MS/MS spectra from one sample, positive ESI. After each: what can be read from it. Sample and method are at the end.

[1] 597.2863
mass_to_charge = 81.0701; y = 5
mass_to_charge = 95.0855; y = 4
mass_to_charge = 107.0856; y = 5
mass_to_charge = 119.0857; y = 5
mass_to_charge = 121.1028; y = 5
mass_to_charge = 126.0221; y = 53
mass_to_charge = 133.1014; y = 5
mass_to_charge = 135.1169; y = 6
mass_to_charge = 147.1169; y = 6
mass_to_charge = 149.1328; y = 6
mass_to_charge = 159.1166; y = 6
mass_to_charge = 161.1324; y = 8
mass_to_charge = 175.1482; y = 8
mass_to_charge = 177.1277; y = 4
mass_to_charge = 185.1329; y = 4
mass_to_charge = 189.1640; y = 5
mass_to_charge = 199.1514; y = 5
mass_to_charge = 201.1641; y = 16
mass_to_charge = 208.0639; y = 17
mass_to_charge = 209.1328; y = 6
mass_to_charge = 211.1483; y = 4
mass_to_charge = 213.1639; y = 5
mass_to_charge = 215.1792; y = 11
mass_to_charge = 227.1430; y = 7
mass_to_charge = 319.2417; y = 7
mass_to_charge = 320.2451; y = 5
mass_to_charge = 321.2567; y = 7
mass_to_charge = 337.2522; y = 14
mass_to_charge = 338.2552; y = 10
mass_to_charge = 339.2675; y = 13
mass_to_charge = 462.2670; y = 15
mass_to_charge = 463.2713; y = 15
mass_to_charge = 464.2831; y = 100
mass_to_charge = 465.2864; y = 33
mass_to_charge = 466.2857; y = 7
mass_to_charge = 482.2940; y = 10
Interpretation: Tentatively Taurochenodeoxycholic acid 3-sulfate, CC(CCC(=O)NCCS(=O)(=O)O)C1CCC2C3C(O)CC4CC(OS(=O)(=O)O)CCC4(C)C3CCC12C or a related isomer (C26H45NO9S2, [M+NH4]+). Estimated probability 0.58. RT = 4.2 min.
Possible structures for C26H45NO9S2 [M+NH4]+ (probability): Taurochenodeoxycholic acid 3-sulfate, CC(CCC(=O)NCCS(=O)(=O)O)C1CCC2C3C(O)CC4CC(OS(=O)(=O)O)CCC4(C)C3CCC12C, p=0.18 | Taurochenodeoxycholic acid 7-sulfate, CC(CCC(=O)NCCS(=O)(=O)O)C1CCC2C3C(OS(=O)(=O)O)CC4CC(O)CCC4(C)C3CCC12C, p=0.04 | other, p=0.78

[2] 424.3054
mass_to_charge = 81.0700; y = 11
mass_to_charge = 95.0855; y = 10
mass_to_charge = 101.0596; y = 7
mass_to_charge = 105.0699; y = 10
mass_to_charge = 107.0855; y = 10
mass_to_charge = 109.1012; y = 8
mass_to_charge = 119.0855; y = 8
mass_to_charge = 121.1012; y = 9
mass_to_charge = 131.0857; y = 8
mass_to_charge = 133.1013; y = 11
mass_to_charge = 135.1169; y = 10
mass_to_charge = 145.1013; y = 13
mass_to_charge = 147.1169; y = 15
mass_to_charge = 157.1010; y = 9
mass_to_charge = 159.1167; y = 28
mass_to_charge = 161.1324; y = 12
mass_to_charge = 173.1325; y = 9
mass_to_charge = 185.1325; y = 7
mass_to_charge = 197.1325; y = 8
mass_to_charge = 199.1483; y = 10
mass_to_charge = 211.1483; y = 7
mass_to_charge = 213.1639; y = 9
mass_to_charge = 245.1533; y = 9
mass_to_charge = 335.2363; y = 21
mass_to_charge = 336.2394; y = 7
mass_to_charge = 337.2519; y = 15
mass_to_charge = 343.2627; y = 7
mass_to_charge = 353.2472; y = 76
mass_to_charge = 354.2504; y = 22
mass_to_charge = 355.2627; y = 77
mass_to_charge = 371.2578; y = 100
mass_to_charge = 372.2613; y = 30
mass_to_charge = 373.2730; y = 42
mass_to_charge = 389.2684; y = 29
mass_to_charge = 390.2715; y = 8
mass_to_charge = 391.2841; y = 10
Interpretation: Tentatively 3-alpha-7-beta-12-keto, CC(CCC(=O)O)C1CCC2C3C(O)CC4CC(O)CCC4(C)C3CC(=O)C12C or a related isomer (C24H38O5, [M+NH4]+). Class: Steroids and steroid derivatives. Estimated probability 0.65. RT = 4.2 min.
Possible structures for C24H38O5 [M+NH4]+ (probability): 3-alpha-7-beta-12-keto, CC(CCC(=O)O)C1CCC2C3C(O)CC4CC(O)CCC4(C)C3CC(=O)C12C, p=0.16 | CC(CCC(=O)O)C1CCC2C3C(O)C(=O)C4CC(O)CCC4(C)C3CCC12C, p=0.08 | CC(CCC(=O)O)C1CCC2C3CCC4CC(O)CCC4(C)C3CC(=O)OC12C, p=0.06 | CC(CCC(=O)O)C1CCC2C3C(O)CC4CC(O)CCC4(C)C3C(=O)CC12C, p=0.04 | 3alpha,12beta-Dihydroxy-11-oxo-5beta-cholan-24-oic Acid, CC(CCC(=O)O)C1CCC2C3CCC4CC(O)CCC4(C)C3C(=O)C(O)C12C, p=0.04 | other, p=0.62

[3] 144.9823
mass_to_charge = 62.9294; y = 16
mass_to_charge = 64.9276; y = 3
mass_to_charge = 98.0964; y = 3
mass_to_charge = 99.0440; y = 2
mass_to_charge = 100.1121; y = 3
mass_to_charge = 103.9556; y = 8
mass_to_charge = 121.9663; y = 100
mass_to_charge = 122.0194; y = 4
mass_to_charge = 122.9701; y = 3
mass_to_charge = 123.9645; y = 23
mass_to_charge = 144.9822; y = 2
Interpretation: Likely inorganic or metal-containing ion. Estimated probability 0.80. RT = 4.2 min

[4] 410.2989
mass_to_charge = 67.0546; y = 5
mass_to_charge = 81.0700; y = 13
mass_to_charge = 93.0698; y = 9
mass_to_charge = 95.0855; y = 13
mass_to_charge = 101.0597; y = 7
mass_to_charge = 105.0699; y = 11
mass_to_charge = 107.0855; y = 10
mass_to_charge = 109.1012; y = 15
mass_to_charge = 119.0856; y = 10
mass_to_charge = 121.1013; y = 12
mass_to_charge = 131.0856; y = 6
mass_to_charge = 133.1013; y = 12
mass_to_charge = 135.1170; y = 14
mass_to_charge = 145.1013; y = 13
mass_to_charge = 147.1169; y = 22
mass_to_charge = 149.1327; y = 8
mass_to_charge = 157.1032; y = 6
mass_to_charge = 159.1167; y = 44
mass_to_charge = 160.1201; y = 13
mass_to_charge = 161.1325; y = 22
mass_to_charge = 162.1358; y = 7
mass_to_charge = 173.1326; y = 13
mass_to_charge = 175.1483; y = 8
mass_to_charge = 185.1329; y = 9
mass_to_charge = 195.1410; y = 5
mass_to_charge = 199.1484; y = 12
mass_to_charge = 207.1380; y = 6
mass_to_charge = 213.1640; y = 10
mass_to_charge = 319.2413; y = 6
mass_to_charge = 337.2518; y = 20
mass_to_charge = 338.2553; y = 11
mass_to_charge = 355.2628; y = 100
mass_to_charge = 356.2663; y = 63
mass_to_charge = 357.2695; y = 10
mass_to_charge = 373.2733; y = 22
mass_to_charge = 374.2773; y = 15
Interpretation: Likely Muricholic acid, CC(CCC(=O)O)C1CCC2C3C(O)C(O)C4CC(O)CCC4(C)C3CCC12C or a close isomer (C24H40O5, [M+H]+). Class: Steroids and steroid derivatives. What was isolated is the M+1 isotope of that ion. Estimated probability 0.86. RT = 4.2 min

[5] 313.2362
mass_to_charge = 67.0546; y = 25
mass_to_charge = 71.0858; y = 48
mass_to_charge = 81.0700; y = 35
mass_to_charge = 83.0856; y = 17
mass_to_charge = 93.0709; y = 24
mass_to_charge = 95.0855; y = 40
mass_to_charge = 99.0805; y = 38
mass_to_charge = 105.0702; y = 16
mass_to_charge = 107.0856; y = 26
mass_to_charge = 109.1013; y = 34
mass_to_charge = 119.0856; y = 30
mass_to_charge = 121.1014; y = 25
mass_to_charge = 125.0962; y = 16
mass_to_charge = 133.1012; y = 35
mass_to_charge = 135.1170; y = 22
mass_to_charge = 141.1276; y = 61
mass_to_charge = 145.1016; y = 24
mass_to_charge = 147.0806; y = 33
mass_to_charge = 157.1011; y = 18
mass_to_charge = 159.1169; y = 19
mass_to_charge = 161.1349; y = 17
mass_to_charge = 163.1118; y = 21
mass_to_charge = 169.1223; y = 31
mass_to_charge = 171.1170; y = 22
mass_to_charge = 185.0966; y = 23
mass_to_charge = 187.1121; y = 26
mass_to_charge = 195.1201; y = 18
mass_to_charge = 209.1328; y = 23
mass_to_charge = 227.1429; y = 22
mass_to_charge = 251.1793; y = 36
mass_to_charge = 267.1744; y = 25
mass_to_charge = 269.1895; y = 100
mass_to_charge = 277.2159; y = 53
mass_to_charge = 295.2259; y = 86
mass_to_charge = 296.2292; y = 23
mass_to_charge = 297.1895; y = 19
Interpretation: Ion formula C18H33O4+; adduct and structure open. Estimated probability 1.00. RT = 4.3 min

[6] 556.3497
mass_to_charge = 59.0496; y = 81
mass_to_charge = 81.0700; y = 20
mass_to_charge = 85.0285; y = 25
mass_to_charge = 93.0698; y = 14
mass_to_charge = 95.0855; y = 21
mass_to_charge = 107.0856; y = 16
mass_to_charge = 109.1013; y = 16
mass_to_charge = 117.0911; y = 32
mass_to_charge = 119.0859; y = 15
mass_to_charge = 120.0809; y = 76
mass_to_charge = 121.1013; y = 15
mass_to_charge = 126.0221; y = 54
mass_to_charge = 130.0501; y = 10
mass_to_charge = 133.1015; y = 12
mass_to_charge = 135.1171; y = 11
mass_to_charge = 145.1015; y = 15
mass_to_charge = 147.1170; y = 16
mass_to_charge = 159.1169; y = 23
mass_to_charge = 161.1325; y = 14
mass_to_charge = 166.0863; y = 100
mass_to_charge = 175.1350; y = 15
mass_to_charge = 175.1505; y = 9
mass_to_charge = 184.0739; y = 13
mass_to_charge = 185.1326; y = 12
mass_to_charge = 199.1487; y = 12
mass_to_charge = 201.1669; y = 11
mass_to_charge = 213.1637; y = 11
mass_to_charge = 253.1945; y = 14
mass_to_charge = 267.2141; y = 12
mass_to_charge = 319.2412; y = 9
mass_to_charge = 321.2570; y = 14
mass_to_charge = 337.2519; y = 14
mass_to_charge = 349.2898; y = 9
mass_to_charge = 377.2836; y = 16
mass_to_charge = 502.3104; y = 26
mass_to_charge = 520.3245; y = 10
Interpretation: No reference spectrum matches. No confident formula. By mass alone: 159.1169 C12H15+, 120.0809 C8H10N+, 95.0855 C7H11+, 85.0285 C4H5O2+, 59.0496 C3H7O+. RT = 4.3 min

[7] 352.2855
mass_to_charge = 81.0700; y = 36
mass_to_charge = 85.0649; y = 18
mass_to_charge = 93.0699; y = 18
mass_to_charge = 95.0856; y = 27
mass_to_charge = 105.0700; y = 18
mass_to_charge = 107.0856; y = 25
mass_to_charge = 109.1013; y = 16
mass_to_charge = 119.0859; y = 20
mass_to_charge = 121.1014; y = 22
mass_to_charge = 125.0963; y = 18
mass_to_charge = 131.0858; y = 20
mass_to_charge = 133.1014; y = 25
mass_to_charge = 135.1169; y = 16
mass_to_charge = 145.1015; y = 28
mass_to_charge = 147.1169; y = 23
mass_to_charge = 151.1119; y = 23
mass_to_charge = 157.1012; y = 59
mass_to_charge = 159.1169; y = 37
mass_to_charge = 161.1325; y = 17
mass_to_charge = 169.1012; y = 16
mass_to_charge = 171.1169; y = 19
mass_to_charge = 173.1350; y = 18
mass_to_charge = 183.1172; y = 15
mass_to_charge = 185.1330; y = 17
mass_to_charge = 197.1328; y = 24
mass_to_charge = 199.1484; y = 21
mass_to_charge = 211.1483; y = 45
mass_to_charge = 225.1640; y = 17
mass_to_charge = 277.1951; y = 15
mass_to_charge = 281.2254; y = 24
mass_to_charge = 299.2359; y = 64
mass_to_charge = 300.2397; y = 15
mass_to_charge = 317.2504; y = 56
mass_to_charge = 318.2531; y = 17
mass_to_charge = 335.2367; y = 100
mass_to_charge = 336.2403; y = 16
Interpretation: C21H38NO3+; most likely C21H34O3 as [M+NH4]+. No structure assigned. Class: Steroids and steroid derivatives. Estimated probability 0.74. RT = 4.3 min.
Possible structures for C21H34O3 [M+NH4]+ (probability): CC(=O)C1CCC2C3CC(O)C4CC(O)CCC4(C)C3CCC12C, p=0.34 | 5alpha-pregnan-3alpha,11beta-diol-20-one, CC(=O)C1CCC2C3CCC4CC(O)CCC4(C)C3C(O)CC12C, p=0.24 | CC(=O)C1(O)CCC2C3CCC4CC(O)CCC4(C)C3CCC21C, p=0.07 | 3alpha,12alpha-Dihydroxy-5beta-pregnan-20-one, CC(=O)C1CCC2C3CCC4CC(O)CCC4(C)C3CC(O)C12C, p=0.06 | CCC1C(=O)CC2C3CCC4CC(O)C(O)CC4(C)C3CCC12C, p=0.03 | other, p=0.26

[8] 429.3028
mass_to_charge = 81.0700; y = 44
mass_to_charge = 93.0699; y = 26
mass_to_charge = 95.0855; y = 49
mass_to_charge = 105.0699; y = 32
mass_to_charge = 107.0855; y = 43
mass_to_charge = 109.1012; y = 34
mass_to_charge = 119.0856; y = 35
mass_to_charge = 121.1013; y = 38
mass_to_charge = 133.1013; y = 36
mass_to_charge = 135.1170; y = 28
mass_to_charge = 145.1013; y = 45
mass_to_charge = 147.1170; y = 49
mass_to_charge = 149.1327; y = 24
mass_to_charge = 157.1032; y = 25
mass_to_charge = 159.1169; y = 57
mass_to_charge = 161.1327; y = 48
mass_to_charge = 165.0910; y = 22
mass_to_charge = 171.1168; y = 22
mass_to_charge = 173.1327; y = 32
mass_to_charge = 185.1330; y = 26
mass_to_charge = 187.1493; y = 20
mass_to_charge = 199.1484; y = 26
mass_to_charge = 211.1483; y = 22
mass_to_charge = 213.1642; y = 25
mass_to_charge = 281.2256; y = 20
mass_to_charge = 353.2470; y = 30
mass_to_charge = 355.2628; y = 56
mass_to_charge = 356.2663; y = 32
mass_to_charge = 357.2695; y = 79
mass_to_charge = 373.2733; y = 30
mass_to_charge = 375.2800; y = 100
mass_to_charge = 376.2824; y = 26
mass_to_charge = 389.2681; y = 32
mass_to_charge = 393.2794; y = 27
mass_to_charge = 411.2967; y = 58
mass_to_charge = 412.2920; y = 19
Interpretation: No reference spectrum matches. No confident formula. By mass alone: 161.1327 C12H17+, 159.1169 C12H15+, 147.1170 C11H15+, 145.1013 C11H13+, 95.0855 C7H11+. RT = 4.3 min

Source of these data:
Sample origin: Mus musculus
Acquired on: Q-Exactive
Preparation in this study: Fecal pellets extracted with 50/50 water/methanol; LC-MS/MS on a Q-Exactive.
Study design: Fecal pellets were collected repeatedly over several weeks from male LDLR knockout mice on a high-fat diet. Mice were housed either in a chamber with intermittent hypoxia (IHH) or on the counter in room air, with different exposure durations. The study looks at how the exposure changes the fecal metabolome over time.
Run details: material: feces; treatment: room air control; latitude and longitude as deposited: 32.84 N, 117.26 W; genotype: LDLR knockout; setting: On counter; dose: 4 weeks; cage: 11; extract: 50/50 water/methanol; medium: high-fat diet; time: collection 5
Dataset: Mouse Fecal Metabolites
Tags: Mouse, Fecal, Feces
